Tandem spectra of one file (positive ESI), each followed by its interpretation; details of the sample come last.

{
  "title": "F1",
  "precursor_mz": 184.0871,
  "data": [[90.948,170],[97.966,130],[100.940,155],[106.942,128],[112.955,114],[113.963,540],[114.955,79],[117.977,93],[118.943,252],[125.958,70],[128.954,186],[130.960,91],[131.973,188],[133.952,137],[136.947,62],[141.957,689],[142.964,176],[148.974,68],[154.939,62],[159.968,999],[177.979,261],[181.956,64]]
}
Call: Likely inorganic or metal-containing ion. (p = 0.80). Eluted at 12.9 min.

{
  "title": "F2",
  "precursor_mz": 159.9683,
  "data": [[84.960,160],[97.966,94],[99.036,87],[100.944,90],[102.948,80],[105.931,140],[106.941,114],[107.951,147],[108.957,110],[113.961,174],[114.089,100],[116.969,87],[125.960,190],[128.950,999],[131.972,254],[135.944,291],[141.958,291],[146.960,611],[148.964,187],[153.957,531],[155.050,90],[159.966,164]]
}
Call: Likely inorganic or metal-containing ion. (p = 0.80). Eluted at 12.9 min.

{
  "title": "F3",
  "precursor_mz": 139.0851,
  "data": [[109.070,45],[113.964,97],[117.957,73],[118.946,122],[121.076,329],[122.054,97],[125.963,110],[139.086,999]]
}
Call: The ion is C7H11N2O+. This scan alone may not settle the call. Eluted at 12.9 min.

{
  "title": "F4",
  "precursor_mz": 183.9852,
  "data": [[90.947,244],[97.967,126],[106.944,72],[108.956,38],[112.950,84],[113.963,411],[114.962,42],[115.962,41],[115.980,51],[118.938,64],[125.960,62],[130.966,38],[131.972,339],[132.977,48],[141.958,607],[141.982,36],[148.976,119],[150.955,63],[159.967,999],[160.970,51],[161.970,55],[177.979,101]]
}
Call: Likely inorganic or metal-containing ion. (p = 0.80). Eluted at 12.9 min.

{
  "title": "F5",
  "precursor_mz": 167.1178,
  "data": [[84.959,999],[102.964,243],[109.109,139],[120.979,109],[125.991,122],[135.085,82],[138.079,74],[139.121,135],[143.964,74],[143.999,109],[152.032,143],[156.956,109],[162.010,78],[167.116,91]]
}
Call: Tentative composition C9H15N2O+. This scan alone may not settle the call. Much of the strong signal is not assigned to this ion. Eluted at 13.0 min.

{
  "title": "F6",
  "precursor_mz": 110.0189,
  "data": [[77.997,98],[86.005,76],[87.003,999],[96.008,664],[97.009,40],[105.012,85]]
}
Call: Likely magnesium adduct ion: MgC2H7O2Na+. (p = 0.81). Eluted at 12.9 min.

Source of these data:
Organism listed for the study: Escherichia coli
Mass spectrometer: maXis 4G
Study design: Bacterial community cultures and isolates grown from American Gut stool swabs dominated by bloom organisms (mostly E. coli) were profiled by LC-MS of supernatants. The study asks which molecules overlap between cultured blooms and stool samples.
Medium: tryptic soy broth
Material: culture supernatant
Extract: solid-phase extraction, methanol eluate
Data set: AMG Bloom Attack
